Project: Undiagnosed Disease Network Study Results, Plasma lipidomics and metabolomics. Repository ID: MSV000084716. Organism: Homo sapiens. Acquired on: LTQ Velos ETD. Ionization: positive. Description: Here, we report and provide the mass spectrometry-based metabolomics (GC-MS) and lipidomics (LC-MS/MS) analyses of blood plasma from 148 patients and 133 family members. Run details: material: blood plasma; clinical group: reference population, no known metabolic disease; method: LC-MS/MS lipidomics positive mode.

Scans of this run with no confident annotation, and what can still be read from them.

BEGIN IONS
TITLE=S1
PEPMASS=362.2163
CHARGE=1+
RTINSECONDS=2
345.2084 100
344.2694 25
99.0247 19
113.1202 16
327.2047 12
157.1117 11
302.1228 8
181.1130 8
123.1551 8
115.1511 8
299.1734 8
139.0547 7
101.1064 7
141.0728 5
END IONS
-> Ion formula C17H32NO7+; adduct and structure open. A better scan would help confirm this. Some main peaks are unassigned, so the spectrum may be mixed.

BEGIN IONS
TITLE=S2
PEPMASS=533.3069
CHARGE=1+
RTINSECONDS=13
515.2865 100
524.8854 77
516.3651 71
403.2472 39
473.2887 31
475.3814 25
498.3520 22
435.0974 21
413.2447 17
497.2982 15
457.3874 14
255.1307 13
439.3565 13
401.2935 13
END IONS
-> Tentative composition C28H46NaO8+. A better scan would help confirm this. Some main peaks are unassigned, so the spectrum may be mixed.

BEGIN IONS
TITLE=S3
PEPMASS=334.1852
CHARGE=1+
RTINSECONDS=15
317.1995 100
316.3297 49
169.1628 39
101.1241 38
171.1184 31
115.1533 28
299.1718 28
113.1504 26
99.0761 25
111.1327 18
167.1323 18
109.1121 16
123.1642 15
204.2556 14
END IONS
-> No confident formula. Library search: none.

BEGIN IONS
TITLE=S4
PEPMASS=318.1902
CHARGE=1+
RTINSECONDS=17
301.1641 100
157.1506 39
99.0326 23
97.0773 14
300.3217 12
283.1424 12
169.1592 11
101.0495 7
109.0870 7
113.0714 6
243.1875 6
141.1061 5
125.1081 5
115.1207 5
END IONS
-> Mass differences fit NH3 to 301.1641. Tentative composition C15H28NO6+.

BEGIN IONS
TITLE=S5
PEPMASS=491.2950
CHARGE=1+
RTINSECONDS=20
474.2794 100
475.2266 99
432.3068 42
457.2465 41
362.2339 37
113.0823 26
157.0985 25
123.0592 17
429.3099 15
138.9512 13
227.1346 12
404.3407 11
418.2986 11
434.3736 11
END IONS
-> By mass alone: 113.0823 C4H9N4+. No confident formula. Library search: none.

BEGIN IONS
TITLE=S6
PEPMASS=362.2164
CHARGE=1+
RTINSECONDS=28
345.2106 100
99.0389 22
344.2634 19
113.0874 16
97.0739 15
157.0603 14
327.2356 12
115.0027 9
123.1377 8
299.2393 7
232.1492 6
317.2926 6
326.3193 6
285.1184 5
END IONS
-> Ion formula C17H32NO7+; adduct and structure open. A better scan would help confirm this. Some main peaks are unassigned, so the spectrum may be mixed.

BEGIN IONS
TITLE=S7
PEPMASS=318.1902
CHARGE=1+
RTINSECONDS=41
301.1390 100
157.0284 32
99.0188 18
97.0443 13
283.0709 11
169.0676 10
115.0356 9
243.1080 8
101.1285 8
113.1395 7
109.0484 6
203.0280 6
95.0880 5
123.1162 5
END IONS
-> Ion formula C15H28NO6+; adduct and structure open. A better scan would help confirm this. Some main peaks are unassigned, so the spectrum may be mixed.

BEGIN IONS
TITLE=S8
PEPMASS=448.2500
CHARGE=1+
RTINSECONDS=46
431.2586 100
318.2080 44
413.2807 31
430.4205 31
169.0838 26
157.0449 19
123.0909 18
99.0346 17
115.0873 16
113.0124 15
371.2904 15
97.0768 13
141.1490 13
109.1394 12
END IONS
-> By mass alone: 123.0909 C7H11N2+. No confident formula. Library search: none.

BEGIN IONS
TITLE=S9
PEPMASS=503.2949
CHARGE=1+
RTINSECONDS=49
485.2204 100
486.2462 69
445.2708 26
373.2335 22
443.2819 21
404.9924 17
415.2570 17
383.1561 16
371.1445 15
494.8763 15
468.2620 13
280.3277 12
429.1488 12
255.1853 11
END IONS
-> Tentative composition C27H44NaO7+. A better scan would help confirm this.

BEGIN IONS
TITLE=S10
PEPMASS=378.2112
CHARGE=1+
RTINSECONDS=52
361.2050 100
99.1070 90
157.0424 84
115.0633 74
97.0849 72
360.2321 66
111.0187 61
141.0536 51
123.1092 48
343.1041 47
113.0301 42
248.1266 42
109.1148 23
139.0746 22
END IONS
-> By mass alone: 111.0187 C4H3N2O2+. No confident formula. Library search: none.

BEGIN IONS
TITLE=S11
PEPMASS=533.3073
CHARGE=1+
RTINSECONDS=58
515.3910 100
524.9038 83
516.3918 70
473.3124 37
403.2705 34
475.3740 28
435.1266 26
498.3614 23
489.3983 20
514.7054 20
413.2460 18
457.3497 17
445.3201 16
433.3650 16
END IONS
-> Tentative composition C28H46NaO8+. A better scan would help confirm this. Some main peaks are unassigned, so the spectrum may be mixed.

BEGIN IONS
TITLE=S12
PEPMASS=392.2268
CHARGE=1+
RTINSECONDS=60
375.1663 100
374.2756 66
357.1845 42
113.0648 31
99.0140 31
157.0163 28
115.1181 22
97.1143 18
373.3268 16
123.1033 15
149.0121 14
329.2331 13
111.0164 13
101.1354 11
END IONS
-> No confident formula. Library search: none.

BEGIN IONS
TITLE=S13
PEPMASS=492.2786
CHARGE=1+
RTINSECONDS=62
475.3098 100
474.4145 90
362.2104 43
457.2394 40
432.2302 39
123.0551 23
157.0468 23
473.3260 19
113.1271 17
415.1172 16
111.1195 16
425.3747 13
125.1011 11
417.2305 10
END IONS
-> Tentative composition C23H42NO10+. A better scan would help confirm this. Some main peaks are unassigned, so the spectrum may be mixed.

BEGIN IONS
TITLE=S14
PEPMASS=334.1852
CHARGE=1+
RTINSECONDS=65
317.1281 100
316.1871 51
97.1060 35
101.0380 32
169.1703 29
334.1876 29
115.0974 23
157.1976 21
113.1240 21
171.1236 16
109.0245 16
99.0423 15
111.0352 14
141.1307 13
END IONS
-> By mass alone: 171.1236 C7H15N4O+, 169.1703 C10H21N2+, 115.0974 C4H11N4+, 101.0380 C8H5+. No confident formula. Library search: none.

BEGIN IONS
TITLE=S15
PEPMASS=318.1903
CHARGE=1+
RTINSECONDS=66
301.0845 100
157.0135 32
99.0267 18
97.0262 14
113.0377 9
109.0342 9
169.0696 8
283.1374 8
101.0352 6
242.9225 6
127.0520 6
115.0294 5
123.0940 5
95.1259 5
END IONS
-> Ion formula C15H28NO6+; adduct and structure open. A better scan would help confirm this. Some main peaks are unassigned, so the spectrum may be mixed.

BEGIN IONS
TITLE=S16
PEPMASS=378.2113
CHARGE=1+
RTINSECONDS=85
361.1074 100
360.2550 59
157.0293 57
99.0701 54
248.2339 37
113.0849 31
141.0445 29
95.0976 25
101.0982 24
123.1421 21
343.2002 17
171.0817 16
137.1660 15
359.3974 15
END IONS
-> Tentative composition C17H32NO8+. A better scan would help confirm this. Some main peaks are unassigned, so the spectrum may be mixed.

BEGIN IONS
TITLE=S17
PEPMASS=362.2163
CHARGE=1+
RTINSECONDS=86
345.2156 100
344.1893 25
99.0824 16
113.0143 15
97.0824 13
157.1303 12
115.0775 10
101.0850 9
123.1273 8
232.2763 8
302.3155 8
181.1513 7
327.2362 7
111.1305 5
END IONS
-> Ion formula C17H32NO7+; adduct and structure open. A better scan would help confirm this.

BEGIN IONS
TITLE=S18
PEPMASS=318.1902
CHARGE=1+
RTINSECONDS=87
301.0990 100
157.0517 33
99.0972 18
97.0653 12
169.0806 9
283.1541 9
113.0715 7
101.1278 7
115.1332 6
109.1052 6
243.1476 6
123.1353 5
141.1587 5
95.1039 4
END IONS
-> Ion formula C15H28NO6+; adduct and structure open. A better scan would help confirm this. Some main peaks are unassigned, so the spectrum may be mixed.

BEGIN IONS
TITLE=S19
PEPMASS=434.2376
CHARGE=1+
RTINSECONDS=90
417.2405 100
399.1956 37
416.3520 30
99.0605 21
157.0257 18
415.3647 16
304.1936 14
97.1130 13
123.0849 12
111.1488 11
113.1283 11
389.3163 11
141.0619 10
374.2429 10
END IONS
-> Tentative composition C20H36NO9+. A better scan would help confirm this. Some main peaks are unassigned, so the spectrum may be mixed.

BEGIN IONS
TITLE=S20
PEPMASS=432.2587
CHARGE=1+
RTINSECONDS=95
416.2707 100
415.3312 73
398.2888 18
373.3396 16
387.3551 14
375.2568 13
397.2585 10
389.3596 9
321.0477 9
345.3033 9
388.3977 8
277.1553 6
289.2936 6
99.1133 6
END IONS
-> Tentative composition C21H38NO8+. A better scan would help confirm this. Some main peaks are unassigned, so the spectrum may be mixed.

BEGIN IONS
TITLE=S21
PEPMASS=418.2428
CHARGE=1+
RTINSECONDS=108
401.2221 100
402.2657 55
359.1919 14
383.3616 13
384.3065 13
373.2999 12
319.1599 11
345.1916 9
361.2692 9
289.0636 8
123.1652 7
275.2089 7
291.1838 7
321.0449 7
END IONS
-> Tentative composition C20H36NO8+. A better scan would help confirm this.

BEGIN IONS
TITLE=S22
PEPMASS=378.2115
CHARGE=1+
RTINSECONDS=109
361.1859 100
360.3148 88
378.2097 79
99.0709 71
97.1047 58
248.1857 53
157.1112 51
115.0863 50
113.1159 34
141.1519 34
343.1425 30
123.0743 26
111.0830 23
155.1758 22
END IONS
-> Mass differences fit NH3 to 361.1859. By mass alone: 115.0863 C5H11N2O+. No confident formula. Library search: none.

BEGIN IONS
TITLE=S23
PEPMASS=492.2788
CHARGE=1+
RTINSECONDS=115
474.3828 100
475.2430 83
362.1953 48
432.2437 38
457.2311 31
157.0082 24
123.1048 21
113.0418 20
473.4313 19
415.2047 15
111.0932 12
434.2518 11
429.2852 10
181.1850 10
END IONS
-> Ion formula C23H42NO10+; adduct and structure open. A better scan would help confirm this.

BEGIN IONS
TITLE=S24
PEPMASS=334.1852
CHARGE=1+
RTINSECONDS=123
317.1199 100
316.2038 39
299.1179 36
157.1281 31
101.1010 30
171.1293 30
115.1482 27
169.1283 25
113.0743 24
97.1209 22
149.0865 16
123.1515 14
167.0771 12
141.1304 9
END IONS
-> Ion formula C15H28NO7+; adduct and structure open. A better scan would help confirm this. Some main peaks are unassigned, so the spectrum may be mixed.

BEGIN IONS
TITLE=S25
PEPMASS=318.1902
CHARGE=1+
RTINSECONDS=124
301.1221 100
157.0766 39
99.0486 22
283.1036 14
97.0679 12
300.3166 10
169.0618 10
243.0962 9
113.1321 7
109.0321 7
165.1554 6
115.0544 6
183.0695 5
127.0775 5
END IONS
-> Ion formula C15H28NO6+; adduct and structure open. A better scan would help confirm this. Some main peaks are unassigned, so the spectrum may be mixed.

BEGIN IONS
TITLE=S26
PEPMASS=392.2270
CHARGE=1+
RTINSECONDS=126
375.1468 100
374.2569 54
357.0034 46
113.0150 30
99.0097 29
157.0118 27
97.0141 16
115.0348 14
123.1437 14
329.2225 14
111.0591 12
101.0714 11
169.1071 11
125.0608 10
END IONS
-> Tentative composition C18H34NO8+. A better scan would help confirm this. Some main peaks are unassigned, so the spectrum may be mixed.

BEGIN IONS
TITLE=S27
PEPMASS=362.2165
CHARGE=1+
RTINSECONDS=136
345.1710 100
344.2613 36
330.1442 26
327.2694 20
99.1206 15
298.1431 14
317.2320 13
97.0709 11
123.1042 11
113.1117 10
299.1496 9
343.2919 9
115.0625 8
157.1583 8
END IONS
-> Ion formula C17H32NO7+; adduct and structure open. A better scan would help confirm this. Some main peaks are unassigned, so the spectrum may be mixed.

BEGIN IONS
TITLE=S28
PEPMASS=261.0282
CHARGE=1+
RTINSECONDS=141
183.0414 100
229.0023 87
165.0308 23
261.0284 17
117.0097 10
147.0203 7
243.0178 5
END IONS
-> Reads as calcium adduct ion (CaC8H13O7+).

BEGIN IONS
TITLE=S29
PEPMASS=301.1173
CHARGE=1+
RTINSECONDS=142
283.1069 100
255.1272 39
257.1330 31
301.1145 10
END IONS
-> Mass differences fit H2O to 283.1069. [M+H]+ of C16H16N2O4; best candidate, uncertain: NPPB, O=C(O)c1cc([N+](=O)[O-])ccc1NCCCc1ccccc1.
Ranked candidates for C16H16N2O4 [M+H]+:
  NPPB, O=C(O)c1cc([N+](=O)[O-])ccc1NCCCc1ccccc1: 68%
  4-[3-(4-nitrophenyl)propylamino]benzoic acid, O=C(O)c1ccc(NCCCc2ccc([N+](=O)[O-])cc2)cc1: 7%
  COc1ccc(-c2[nH]nc3oc(=O)c(CCO)c(C)c23)cc1: 5%
  other: 20%
